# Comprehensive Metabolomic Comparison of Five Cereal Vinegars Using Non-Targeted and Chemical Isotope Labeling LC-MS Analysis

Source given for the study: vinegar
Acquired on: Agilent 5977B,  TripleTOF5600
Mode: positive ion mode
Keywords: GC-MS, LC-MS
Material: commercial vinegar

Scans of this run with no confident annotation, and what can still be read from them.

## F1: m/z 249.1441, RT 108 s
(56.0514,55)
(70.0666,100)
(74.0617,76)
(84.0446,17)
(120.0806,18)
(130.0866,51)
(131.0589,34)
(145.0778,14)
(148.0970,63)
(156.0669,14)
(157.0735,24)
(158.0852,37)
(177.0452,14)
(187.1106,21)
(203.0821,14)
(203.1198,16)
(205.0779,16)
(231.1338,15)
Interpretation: Best ion formula, uncertain: C10H21N2O5+.

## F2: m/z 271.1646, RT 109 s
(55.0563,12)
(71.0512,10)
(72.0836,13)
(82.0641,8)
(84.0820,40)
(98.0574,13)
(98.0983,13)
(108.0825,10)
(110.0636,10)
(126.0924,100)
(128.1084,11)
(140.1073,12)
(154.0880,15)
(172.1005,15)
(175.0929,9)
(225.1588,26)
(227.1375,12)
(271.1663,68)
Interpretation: Ranked ion formulas (unconfirmed): C13H23N2O4+ (45% of fragment height). The first would be C13H22N2O4 as [M+H]+. If C13H23N2O4+: fragments: 225.1588 C12H21N2O2+, 140.1073 C8H14NO+, 126.0924 C7H12NO+, 84.0820 C5H10N+, 82.0641 C5H8N+. Precursor loses CH2O2 to 225.1588.

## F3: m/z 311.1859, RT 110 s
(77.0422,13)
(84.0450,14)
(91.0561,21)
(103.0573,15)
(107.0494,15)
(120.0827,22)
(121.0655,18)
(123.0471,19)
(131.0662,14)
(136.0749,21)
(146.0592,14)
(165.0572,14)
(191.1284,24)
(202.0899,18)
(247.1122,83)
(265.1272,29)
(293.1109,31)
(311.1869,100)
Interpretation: By mass alone: 121.0655 C8H9O+, 84.0450 C4H6NO+. Commonly read as 84.0450 (glutamate or glutamine fragment), though other structures fit.

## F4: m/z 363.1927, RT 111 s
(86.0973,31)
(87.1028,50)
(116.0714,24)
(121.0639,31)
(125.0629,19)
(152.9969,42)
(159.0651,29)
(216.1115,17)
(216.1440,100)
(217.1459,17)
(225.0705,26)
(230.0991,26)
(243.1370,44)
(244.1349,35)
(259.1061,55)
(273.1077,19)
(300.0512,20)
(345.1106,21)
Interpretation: By mass alone: 116.0714 C5H10NO2+, 86.0973 C5H12N+. Commonly read as 86.0973 (leucine or isoleucine immonium), though other structures fit.

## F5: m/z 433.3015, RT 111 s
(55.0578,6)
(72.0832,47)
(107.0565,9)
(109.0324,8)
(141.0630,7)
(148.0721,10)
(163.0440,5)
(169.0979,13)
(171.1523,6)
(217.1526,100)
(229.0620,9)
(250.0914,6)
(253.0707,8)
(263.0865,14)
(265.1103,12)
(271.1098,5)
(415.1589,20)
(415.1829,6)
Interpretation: Best ion formula, uncertain: C20H41N4O6+.

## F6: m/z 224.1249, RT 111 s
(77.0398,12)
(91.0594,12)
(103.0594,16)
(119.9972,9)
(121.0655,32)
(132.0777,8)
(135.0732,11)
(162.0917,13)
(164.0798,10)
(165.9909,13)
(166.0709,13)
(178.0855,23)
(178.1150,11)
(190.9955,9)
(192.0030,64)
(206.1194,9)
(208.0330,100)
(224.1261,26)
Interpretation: Best ion formula, uncertain: C10H19NNaO3+. Another ion of the same compound would help confirm this. Some main peaks are unassigned, so the spectrum may be mixed.

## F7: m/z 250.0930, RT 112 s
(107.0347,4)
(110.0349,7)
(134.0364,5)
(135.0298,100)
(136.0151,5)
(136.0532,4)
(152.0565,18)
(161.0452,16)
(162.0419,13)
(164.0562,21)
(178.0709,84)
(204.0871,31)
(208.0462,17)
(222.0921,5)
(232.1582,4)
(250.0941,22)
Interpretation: Ion C10H12N5O3+, likely [M+H]+ of C10H11N5O3; structure open.
Annotated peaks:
  107.0347 C4H3N4+
  110.0349 C4H4N3O+
  135.0298 C5H3N4O+
  152.0565 C5H6N5O+ loss of C5H6O2
  161.0452 C7H5N4O+ loss of C3H7NO2
  162.0419 C6H4N5O+ loss of C4H8O2
  164.0562 C6H6N5O+ loss of C4H6O2
  204.0871 C9H10N5O+ loss of CH2O2
  208.0462 C7H6N5O3+ loss of C3H6
  250.0941 C10H12N5O3+ (precursor)

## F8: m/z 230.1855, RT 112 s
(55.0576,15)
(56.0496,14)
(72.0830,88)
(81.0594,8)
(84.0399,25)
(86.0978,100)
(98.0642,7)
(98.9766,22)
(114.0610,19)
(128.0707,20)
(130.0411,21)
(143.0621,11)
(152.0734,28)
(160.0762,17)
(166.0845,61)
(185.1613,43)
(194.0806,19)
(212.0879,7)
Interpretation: Best ion formula, uncertain: C11H24N3O2+. Another ion of the same compound would help confirm this. Some main peaks are unassigned, so the spectrum may be mixed.

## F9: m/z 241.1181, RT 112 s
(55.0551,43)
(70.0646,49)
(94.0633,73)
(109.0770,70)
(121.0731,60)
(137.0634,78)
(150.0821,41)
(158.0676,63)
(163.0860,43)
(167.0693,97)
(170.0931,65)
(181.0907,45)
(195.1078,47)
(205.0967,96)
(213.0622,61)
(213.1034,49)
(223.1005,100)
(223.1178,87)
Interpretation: Precursor loses 2 H2O to 205.0967, C5H8O4 to 109.0770. By mass alone: 109.0770 C6H9N2+, 70.0646 C4H8N+, 55.0551 C4H7+. Commonly read as 70.0646 (proline immonium), though other structures fit.

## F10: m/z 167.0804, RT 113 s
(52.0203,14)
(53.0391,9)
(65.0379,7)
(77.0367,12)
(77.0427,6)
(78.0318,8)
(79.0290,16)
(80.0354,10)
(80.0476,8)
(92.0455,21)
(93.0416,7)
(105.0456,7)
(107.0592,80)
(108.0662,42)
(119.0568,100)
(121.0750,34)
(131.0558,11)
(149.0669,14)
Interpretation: Precursor loses CH2O2 to 121.0750, C2H4O2 to 107.0592. By mass alone: 108.0662 C3H10NO3+, 79.0290 C4H3N2+, 53.0391 C4H5+.

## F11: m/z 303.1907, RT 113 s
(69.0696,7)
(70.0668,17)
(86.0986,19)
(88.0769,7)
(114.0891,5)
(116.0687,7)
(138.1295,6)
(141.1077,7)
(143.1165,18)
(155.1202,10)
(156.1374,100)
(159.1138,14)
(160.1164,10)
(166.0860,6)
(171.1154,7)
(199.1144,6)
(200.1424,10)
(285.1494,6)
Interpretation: Ion C14H27N2O5+, likely [M+H]+ of C14H26N2O5; structure open.
Annotated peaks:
  69.0696 C5H9+
  88.0769 C4H10NO+
  156.1374 C9H18NO+
  159.1138 C7H15N2O2+
  166.0860 C9H12NO2+

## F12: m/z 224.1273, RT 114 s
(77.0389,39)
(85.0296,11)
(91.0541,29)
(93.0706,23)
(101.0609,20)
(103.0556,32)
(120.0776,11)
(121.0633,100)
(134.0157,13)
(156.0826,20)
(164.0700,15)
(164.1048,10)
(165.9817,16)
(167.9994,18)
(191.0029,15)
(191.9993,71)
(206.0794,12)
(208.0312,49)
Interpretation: Ion formula C12H18NO3+; adduct and structure open.

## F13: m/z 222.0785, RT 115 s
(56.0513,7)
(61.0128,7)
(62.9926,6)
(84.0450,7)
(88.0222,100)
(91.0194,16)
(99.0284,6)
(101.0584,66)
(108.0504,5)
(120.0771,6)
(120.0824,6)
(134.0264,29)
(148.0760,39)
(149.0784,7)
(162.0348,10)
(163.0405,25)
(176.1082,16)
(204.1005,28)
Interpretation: Best ion formula, uncertain: C8H16NO4S+. The call may need more than this one scan.

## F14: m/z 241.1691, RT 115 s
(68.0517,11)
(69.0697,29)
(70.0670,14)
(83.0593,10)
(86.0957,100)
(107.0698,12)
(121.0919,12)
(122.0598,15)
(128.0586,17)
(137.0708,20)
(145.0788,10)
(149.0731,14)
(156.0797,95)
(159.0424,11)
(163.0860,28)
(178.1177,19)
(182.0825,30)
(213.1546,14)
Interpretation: Ion C16H21N2+, likely [M+H]+ of C16H20N2; structure open.

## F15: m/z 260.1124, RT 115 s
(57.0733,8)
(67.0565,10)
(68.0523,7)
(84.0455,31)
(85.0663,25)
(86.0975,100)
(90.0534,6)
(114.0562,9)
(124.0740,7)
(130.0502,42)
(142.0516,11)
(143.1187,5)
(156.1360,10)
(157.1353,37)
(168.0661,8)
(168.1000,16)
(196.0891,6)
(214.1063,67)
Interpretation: Ion C11H18NO6+, likely [M+H]+ of C11H17NO6; structure open.
Annotated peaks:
  84.0455 C4H6NO+
  86.0975 C5H12N+
  114.0562 C5H8NO2+
  130.0502 C5H8NO3+
  168.0661 C8H10NO3+ loss of C3H8O3
  214.1063 C10H16NO4+ loss of CH2O2

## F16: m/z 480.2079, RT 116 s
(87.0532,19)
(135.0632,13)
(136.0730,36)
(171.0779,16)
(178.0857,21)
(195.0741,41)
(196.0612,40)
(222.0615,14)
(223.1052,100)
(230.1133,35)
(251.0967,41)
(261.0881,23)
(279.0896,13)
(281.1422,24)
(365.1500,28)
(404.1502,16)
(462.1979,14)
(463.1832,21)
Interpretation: Best ion formula, uncertain: C21H30N5O8+.
Annotated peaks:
  171.0779 C7H11N2O3+
  178.0857 C10H12NO2+
  230.1133 C9H16N3O4+
  261.0881 C13H13N2O4+
  462.1979 C21H28N5O7+ loss of H2O
  463.1832 C21H27N4O8+ loss of NH3
Chance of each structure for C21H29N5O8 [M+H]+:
  5% NC(=O)CC(NC(=O)C1CCCN1C(=O)C(Cc1ccc(O)cc1)NC(=O)C(N)CO)C(=O)O (in silico)
  5% NC(=O)CC(NC(=O)C(Cc1ccc(O)cc1)NC(=O)C(N)CO)C(=O)N1CCCC1C(=O)O (in silico)
  3% NC(=O)CC(NC(=O)C(CO)NC(=O)C(N)Cc1ccc(O)cc1)C(=O)N1CCCC1C(=O)O (in silico)
  87% something else

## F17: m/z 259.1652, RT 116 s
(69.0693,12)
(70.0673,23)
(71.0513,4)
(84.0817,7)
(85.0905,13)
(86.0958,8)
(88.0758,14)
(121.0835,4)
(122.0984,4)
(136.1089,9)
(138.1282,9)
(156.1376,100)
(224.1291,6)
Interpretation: Ion C12H23N2O4+, likely [M+H]+ of C12H22N2O4; structure open.
Annotated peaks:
  69.0693 C5H9+
  84.0817 C5H10N+
  86.0958 C5H12N+
  88.0758 C4H10NO+
  138.1282 C9H16N+
  156.1376 C9H18NO+
  224.1291 C12H18NO3+ loss of H2O + NH3

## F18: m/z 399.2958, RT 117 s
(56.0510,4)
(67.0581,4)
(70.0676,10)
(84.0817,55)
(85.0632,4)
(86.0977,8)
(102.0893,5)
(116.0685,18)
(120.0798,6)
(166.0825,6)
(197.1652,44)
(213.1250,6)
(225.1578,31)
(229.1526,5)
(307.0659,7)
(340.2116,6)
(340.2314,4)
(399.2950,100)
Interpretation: Ranked ion formulas (unconfirmed): C20H39N4O4+ (64% of fragment height). By mass alone: 86.0977 C5H12N+, 84.0817 C5H10N+. Commonly read as 84.0817 (lysine or pipecolate immonium), though other structures fit.

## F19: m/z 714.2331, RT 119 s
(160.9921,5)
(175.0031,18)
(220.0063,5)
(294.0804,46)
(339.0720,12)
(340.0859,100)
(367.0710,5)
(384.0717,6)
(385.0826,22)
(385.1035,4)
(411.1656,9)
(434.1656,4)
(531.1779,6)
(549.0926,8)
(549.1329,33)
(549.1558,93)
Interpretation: Ranked ion formulas (unconfirmed): C30H40N3O17+ (91% of fragment height).

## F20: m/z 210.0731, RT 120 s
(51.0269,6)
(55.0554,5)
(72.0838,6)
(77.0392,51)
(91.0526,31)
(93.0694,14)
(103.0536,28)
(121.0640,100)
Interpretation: Ion C8H13NNaO4+, likely [M+Na]+ of C8H13NO4; structure open. Another ion of the same compound would help confirm this.
Annotated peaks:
  55.0554 C4H7+
  77.0392 C6H5+
  93.0694 C7H9+
  103.0536 C8H7+
  121.0640 C8H9O+ loss of H4NNaO3

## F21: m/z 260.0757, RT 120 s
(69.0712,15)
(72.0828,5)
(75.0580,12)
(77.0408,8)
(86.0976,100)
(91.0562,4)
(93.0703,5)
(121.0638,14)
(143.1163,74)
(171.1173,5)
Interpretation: Ion formula C9H11N5NaO3+; adduct and structure open. Another ion of the same compound would help confirm this. Some main peaks are unassigned, so the spectrum may be mixed.

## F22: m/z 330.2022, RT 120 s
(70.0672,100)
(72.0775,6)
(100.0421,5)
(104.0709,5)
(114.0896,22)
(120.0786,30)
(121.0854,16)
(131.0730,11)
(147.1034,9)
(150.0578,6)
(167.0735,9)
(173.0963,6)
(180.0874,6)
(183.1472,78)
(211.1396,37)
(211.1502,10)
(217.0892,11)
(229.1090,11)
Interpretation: Best ion formula, uncertain: C15H28N3O5+.

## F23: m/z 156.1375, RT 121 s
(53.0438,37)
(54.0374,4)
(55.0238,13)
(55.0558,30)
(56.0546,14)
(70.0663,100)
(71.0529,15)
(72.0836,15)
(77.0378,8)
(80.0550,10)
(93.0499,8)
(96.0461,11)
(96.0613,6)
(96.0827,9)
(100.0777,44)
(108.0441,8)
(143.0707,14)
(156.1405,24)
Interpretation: Ion C9H18NO+, likely [M+H]+ of C9H17NO; structure open. Some main peaks are unassigned, so the spectrum may be mixed.

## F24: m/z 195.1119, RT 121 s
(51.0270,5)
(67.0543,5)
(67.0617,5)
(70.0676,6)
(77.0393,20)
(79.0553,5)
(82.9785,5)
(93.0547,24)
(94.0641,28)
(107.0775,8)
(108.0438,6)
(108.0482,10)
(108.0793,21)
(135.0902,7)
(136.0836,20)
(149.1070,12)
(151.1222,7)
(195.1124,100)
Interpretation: Ion C10H15N2O2+, likely [M+H]+ of C10H14N2O2; structure open.

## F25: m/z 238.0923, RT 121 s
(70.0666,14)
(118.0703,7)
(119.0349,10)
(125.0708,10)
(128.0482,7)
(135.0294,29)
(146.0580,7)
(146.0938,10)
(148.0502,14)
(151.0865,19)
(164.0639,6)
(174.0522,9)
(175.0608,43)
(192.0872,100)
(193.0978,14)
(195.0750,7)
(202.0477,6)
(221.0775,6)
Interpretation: Best ion formula, uncertain: C9H12N5O3+.
Annotated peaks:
  119.0349 C5H3N4+
  125.0708 C6H9N2O+
  135.0294 C5H3N4O+
  148.0502 C7H6N3O+ loss of C2H6N2O2
  151.0865 C8H11N2O+ loss of CHN3O2
  175.0608 C8H7N4O+ loss of CH5NO2
  192.0872 C8H10N5O+ loss of CH2O2
